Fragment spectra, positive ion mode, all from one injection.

{"Spectrum": "S1", "Precursor": 461.2637, "x": [348.182, 330.170, 257.151, 233.153, 229.120, 217.083, 189.088, 171.077, 132.104, 86.098], "y": [34, 69, 48, 38, 52, 96, 80, 80, 35, 100], "assignment": ["C19H26NO5+", "", "C12H21N2O4+", "", "C10H17N2O4+", "C8H13N2O5+", "C7H13N2O4+", "C7H11N2O3+", "C6H14NO2+", "C5H12N+"]}
Assignment: C20H37N4O8+; most likely C20H36N4O8 as [M+H]+. No structure assigned. A better scan would help confirm this. Eluted at 155 s.

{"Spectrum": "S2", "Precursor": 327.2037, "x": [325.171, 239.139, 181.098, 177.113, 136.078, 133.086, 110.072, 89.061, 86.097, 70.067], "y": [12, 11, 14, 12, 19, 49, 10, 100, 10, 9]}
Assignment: Fragments with one fitting formula: 89.061 C4H9O2+, 86.097 C5H12N+, 70.067 C4H8N+. Possible markers: 89.061 (polyethylene glycol unit). Tentative formulas, best first: C15H27N4O4+, score 0.16. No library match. Eluted at 157 s.

{"Spectrum": "S3", "Precursor": 344.2303, "x": [188.129, 187.153, 186.150, 170.119, 168.139, 163.077, 133.088, 128.108, 105.035, 89.061], "y": [39, 13, 100, 19, 3, 9, 3, 14, 9, 3], "assignment": ["C9H18NO3+", "", "C10H20NO2+", "C9H16NO2+", "", "C10H11O2+", "", "", "C7H5O+", ""]}
Assignment: Best ion formula, uncertain: C14H34NO8+. Class: Organooxygen compounds. Eluted at 159 s.

{"Spectrum": "S4", "Precursor": 347.2203, "x": [347.219, 189.133, 188.130, 187.152, 186.150, 171.122, 170.119, 168.140, 128.108, 114.056], "y": [4, 10, 100, 9, 79, 4, 48, 3, 33, 5], "assignment": ["precursor", "", "C9H18NO3+", "", "C10H20NO2+", "", "C9H16NO2+", "", "C7H14NO+", "C5H8NO2+"]}
Assignment: C16H31N2O6+; most likely C16H30N2O6 as [M+H]+. No structure assigned. A better scan would help confirm this. Eluted at 160 s.

{"Spectrum": "S5", "Precursor": 225.1606, "x": [225.162, 181.052, 153.056, 140.128, 140.049, 139.125, 110.038, 105.036, 87.045, 82.054], "y": [24, 19, 4, 8, 5, 100, 4, 5, 4, 6], "assignment": ["precursor", "", "", "", "", "C8H15N2+", "", "", "C4H7O2+", ""]}
Assignment: C12H21N2O2+; most likely C12H20N2O2 as [M+H]+. No structure assigned. A better scan would help confirm this. Eluted at 161 s.

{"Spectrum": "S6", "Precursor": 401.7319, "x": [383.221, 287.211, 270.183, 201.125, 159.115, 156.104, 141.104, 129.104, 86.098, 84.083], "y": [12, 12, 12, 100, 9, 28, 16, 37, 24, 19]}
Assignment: Fragments with one fitting formula: 86.098 C5H12N+, 84.083 C5H10N+. Possible markers: 86.098 (leucine or isoleucine immonium), 84.083 (lysine or pipecolate immonium). No formula scored well. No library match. Eluted at 162 s.

{"Spectrum": "S7", "Precursor": 384.1868, "x": [384.186, 286.219, 269.193, 268.206, 251.181, 225.167, 213.164, 199.149, 197.134, 157.103], "y": [80, 94, 52, 40, 83, 29, 39, 100, 28, 34], "assignment": ["precursor", "C19H28NO+", "C16H29OS+", "", "C16H27S+", "", "C16H21+", "C15H19+", "C15H17+", "C12H13+"]}
Assignment: C19H30NO5S+; most likely C19H29NO5S as [M+H]+. No structure assigned. Eluted at 162 s.

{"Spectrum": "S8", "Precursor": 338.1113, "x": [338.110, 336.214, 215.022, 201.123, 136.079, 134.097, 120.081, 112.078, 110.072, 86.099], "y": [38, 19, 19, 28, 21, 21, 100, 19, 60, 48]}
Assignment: No formula scored well. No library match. Eluted at 165 s.

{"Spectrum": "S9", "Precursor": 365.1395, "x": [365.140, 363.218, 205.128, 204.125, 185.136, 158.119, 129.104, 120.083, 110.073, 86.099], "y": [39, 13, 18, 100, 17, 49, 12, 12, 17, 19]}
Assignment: Fragments with one fitting formula: 86.099 C5H12N+. Possible markers: 86.099 (leucine or isoleucine immonium). No formula scored well. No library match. Eluted at 166 s.

{"Spectrum": "S10", "Precursor": 361.2357, "x": [212.095, 204.124, 202.146, 201.125, 184.135, 166.124, 163.077, 158.118, 105.035, 86.098], "y": [12, 29, 12, 31, 100, 61, 24, 16, 17, 32], "assignment": ["", "C9H18NO4+", "C10H20NO3+", "C9H17N2O3+", "C10H18NO2+", "C10H16NO+", "C10H11O2+", "C8H16NO2+", "C7H5O+", "C5H12N+"]}
Assignment: C17H33N2O6+; most likely C17H32N2O6 as [M+H]+. No structure assigned. Eluted at 166 s.

{"Spectrum": "S11", "Precursor": 360.2153, "x": [261.132, 212.095, 204.124, 201.125, 184.134, 166.124, 163.077, 105.035, 86.098, 81.035], "y": [23, 17, 19, 54, 100, 71, 43, 41, 58, 15], "assignment": ["C12H21O6+", "", "C9H18NO4+", "C9H17N2O3+", "C10H18NO2+", "C10H16NO+", "C10H11O2+", "C7H5O+", "C5H12N+", "C5H5O+"]}
Assignment: C16H30N3O6+; most likely C16H29N3O6 as [M+H]+. No structure assigned. Eluted at 167 s.

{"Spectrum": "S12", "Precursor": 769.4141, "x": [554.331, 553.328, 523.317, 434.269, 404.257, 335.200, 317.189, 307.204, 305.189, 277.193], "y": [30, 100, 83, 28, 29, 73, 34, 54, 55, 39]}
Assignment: No formula scored well. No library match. Eluted at 167 s.

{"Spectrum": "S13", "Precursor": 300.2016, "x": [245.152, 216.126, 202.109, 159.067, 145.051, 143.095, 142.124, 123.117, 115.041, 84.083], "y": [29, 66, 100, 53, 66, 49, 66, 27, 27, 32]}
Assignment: Fragments with one fitting formula: 84.083 C5H10N+. Possible markers: 84.083 (lysine or pipecolate immonium). No formula scored well. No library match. Eluted at 172 s.

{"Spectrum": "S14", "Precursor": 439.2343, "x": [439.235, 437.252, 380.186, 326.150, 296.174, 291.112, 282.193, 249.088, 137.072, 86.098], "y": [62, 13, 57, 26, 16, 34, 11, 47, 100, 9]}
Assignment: Tentative formulas, best first: C24H31N4O4+, score 0.63. Top candidate: [M+H]+ of C24H30N4O4. Assuming C24H31N4O4+: main product ions: 380.186 C23H26NO4+, 326.150 C18H20N3O3+, 249.088 C12H13N2O4+, 137.072 C7H9N2O+, 86.098 C5H12N+. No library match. Eluted at 175 s.

{"Spectrum": "S15", "Precursor": 467.2806, "x": [390.266, 373.261, 372.257, 251.184, 230.115, 213.165, 199.182, 157.101, 120.081, 86.098], "y": [28, 19, 100, 9, 12, 9, 31, 14, 10, 30], "assignment": ["", "", "", "", "", "C16H21+", "C11H23N2O+", "", "C8H10N+", "C5H12N+"]}
Assignment: Best ion formula, uncertain: C21H40N4NaO6+. This ion alone may not settle the call. Eluted at 177 s.

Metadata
Sample origin: Homo sapiens
Acquired on: maXis
Preparation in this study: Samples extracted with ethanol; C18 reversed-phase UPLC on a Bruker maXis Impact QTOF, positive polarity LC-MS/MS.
Clinical group: healthy late preterm infant
Material: feces
Method: C18 RP-UPLC maXis Impact positive mode
